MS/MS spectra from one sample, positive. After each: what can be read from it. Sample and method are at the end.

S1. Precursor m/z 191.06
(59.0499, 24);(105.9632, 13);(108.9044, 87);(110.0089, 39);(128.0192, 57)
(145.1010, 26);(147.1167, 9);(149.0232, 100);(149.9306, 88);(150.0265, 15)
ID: Not annotated. Observed at 2187 s.

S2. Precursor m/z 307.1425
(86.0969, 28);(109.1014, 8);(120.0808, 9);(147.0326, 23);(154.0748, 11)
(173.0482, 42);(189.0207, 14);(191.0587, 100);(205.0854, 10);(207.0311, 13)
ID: Small ions: 120.0808 C8H10N+, 109.1014 C8H13+. Observed at 2188 s.

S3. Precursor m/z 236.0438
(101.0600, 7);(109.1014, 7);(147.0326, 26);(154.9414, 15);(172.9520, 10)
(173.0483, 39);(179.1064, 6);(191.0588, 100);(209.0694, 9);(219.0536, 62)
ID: Small ions: 101.0600 C5H9O2+. Observed at 2178 s.

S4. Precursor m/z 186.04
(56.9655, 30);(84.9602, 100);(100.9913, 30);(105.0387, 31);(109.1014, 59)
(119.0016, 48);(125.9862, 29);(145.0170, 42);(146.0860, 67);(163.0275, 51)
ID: No annotation. Observed at 2186 s.

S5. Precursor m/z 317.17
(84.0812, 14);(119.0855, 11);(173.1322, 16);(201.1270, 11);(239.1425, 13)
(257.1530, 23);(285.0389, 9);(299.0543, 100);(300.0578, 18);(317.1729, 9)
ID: Small ions: 119.0855 C9H11+. Observed at 2201 s.

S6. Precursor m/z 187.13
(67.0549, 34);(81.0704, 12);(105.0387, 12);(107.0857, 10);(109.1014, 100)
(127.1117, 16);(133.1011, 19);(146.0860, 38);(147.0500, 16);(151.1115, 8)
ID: No confident match or formula. Observed at 2195 s.

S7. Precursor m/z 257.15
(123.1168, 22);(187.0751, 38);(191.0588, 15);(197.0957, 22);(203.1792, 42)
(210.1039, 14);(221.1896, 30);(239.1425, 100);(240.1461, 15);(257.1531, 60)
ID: Small ions: 123.1168 C9H15+. Observed at 2199 s.

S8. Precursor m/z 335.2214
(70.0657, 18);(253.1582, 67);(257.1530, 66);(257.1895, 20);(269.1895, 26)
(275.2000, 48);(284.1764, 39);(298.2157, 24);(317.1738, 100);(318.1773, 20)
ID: Unassigned. Observed at 2189 s.

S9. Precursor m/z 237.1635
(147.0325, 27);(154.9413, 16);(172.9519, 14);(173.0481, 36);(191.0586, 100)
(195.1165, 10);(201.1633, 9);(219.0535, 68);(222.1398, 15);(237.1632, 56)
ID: Unassigned. Observed at 2192 s.

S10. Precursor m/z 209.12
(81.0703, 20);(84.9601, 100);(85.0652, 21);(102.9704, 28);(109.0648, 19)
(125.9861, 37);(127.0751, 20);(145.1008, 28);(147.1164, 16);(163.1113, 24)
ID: Not annotated. Observed at 2174 s.

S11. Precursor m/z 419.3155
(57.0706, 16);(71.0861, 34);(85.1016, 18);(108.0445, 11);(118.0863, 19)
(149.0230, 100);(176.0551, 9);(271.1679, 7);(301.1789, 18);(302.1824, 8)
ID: Small ions: 118.0863 C5H12NO2+, 108.0445 C6H6NO+. Observed at 2185 s.

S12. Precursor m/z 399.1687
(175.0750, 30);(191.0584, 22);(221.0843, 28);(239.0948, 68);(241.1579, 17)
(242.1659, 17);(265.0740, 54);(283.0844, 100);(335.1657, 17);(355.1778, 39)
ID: No annotation. Observed at 2176 s.

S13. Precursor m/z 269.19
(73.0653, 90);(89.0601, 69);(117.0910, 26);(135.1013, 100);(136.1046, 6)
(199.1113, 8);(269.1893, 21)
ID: The ion at 135.1013 would be the monomer if this is a proton-bound dimer. Small ions: 135.1013 C6H15O3+. Observed at 2175 s.

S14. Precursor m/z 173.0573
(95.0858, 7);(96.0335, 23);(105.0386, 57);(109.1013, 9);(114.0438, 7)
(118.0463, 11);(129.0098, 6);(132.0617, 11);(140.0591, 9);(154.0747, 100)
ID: No annotation. Observed at 2179 s.

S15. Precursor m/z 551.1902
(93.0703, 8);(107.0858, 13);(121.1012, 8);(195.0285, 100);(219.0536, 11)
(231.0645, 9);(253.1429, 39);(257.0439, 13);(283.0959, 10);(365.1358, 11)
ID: Small ions: 121.1012 C9H13+, 107.0858 C8H11+. Observed at 2191 s.

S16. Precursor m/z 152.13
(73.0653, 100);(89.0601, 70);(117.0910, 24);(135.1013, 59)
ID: Unknown. Observed at 2175 s.

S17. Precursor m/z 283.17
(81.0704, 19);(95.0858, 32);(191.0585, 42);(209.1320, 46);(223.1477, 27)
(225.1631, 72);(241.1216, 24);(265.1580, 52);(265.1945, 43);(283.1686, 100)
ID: Small ions: 95.0858 C7H11+. Observed at 2175 s.

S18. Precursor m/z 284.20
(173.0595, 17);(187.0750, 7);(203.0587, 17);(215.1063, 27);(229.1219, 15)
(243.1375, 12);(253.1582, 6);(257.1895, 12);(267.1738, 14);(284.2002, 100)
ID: No annotation. Observed at 2190 s.

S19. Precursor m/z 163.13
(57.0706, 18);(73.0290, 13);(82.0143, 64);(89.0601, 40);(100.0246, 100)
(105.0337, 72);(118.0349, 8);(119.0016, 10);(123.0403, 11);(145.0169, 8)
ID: No confident match or formula. Observed at 2193 s.

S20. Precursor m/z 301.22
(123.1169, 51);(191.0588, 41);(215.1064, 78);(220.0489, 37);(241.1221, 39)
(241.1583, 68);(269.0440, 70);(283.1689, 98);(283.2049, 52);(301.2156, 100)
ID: Probably not a sample metabolite as such: calcium adduct ion, CaC17H34Na+. Observed at 2177 s.

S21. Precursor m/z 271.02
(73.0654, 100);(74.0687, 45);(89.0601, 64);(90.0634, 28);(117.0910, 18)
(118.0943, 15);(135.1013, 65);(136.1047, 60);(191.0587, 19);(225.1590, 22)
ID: Small ions: 89.0601 C4H9O2+. Possible markers: 89.0601 (polyethylene glycol unit). Observed at 2206 s.

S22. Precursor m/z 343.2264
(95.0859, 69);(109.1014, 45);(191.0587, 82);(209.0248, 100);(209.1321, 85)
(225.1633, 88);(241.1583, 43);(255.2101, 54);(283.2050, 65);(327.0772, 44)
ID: Small ions: 109.1014 C8H13+, 95.0859 C7H11+. Observed at 2179 s.

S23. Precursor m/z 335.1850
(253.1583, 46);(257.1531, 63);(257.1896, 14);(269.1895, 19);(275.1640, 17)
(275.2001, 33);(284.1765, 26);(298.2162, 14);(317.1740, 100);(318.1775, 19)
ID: Not annotated. Observed at 2187 s.

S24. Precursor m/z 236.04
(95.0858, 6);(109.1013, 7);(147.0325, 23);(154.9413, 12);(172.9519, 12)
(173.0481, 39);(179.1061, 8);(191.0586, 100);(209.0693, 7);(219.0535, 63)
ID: No annotation. Observed at 2200 s.

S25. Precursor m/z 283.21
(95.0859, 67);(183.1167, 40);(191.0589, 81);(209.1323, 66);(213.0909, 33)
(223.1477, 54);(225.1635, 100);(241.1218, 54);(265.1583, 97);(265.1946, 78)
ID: No confident match or formula. Observed at 2180 s.

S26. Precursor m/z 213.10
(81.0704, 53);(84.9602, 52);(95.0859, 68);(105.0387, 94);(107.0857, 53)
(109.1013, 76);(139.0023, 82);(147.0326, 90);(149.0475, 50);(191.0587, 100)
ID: Small ions: 109.1013 C8H13+, 107.0857 C8H11+, 95.0859 C7H11+. Observed at 2189 s.

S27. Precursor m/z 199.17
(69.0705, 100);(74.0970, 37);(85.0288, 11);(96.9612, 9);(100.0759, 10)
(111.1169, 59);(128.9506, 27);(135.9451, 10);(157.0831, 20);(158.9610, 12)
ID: Small ions: 111.1169 C8H15+. Observed at 2182 s.

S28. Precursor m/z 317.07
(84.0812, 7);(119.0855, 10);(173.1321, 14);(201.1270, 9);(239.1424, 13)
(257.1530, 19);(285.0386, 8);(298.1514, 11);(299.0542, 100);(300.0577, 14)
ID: Small ions: 119.0855 C9H11+. Observed at 2205 s.

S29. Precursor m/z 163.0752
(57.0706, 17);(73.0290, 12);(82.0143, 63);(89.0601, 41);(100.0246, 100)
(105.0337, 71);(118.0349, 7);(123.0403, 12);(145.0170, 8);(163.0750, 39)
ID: Unknown. Observed at 2194 s.

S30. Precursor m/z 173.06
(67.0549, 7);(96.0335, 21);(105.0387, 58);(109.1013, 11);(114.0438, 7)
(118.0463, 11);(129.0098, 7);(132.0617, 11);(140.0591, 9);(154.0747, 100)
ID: Unknown. Observed at 2202 s.

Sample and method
Sample origin: Aspergillus wentii
Acquired on: Q Exactive
Title: FAC-MS A terreus
Keywords: FAC-MS
Repository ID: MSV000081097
